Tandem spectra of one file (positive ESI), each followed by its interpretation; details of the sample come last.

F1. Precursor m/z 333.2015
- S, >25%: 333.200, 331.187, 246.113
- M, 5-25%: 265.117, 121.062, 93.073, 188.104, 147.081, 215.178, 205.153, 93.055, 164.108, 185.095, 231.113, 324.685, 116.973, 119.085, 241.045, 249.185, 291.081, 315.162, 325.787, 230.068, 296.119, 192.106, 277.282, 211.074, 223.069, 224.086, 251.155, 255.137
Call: Tentative composition C18H30NaO4+. This scan alone may not settle the call. RT = 293 s

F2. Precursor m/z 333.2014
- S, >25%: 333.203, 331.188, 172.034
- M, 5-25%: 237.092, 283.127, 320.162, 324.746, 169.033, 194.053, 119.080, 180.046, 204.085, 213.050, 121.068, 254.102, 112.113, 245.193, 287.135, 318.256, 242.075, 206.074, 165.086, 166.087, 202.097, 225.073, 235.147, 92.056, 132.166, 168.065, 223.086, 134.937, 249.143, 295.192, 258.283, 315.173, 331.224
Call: Tentative composition C18H30NaO4+. This scan alone may not settle the call. RT = 294 s

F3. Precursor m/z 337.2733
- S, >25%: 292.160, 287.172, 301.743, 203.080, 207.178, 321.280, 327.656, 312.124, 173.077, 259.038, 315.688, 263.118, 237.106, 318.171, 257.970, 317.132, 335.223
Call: Tentative composition C21H37O3+. This scan alone may not settle the call. RT = 490 s

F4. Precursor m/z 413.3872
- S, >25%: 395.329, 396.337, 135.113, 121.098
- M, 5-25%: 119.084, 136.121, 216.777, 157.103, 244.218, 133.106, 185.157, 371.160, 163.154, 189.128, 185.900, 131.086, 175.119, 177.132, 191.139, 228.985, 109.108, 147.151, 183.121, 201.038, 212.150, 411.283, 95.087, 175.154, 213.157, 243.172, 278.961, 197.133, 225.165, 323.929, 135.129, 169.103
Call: Tentative composition C28H49N2+. RT = 515 s

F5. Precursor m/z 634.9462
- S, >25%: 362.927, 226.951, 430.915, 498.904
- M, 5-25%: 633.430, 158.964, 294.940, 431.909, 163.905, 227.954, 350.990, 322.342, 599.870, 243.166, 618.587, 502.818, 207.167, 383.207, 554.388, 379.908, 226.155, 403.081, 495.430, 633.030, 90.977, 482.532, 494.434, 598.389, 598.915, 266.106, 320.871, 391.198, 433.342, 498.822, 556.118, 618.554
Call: Likely inorganic or metal-containing ion. (p = 0.80). RT = 634 s

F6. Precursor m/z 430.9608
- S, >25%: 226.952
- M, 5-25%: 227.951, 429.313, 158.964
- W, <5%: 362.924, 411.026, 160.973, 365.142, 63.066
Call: Likely inorganic or metal-containing ion. (p = 0.80). RT = 638 s

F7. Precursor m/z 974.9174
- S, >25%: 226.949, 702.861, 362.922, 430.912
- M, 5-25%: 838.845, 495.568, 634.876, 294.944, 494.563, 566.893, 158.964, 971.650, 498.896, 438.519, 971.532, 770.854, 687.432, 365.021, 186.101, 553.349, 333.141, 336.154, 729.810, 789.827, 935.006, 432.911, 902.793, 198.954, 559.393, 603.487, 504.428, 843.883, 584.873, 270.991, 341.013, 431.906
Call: Tentative composition C62H120NO6+. This scan alone may not settle the call. Some main peaks are unassigned, so the spectrum may be mixed. RT = 663 s

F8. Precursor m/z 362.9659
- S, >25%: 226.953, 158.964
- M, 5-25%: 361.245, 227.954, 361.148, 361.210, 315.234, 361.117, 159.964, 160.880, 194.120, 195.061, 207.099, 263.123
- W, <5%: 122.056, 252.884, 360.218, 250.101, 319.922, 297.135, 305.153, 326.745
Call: Likely inorganic or metal-containing ion. (p = 0.80). RT = 690 s

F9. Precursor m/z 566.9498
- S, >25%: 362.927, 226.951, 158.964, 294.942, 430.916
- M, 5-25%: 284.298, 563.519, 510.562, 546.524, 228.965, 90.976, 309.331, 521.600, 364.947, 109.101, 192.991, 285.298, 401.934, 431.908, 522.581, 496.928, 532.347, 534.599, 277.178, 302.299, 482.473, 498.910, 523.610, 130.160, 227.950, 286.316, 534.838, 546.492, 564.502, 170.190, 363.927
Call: Likely inorganic or metal-containing ion. This scan alone may not settle the call. (p = 0.66). RT = 703 s

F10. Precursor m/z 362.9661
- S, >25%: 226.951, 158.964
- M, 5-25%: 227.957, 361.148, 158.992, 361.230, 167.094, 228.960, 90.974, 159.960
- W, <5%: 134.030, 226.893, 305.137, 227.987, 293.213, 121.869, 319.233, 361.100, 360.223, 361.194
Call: Likely inorganic or metal-containing ion. (p = 0.80). RT = 723 s

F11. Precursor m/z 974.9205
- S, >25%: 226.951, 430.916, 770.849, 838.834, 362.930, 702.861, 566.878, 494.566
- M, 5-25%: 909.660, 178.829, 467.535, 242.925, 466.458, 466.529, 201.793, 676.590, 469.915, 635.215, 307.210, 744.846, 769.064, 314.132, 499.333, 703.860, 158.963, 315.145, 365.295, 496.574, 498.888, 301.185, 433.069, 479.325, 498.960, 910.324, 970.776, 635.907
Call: Tentative composition C62H120NO6+. This scan alone may not settle the call. Some main peaks are unassigned, so the spectrum may be mixed. RT = 726 s

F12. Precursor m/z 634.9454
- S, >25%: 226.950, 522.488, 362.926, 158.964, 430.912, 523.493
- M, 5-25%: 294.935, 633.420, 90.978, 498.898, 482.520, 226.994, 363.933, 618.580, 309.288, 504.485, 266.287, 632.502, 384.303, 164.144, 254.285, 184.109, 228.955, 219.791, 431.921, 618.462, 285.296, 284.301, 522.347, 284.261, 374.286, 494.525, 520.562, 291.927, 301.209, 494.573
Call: Likely inorganic or metal-containing ion. This scan alone may not settle the call. (p = 0.77). RT = 730 s

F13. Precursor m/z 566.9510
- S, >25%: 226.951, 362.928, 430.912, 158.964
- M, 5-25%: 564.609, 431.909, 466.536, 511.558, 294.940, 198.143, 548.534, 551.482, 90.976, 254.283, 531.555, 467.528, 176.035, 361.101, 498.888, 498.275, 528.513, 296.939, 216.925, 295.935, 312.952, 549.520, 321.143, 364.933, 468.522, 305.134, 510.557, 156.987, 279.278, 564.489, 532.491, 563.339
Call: Likely inorganic or metal-containing ion. (p = 0.80). RT = 734 s

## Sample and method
Species: Cyanobacteria
Mass spectrometer: maXis
Preparation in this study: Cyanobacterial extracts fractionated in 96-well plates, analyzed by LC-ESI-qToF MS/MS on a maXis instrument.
Method: LC-ESI-qToF MS/MS, maXis
Project: Cyanobacteria
Repository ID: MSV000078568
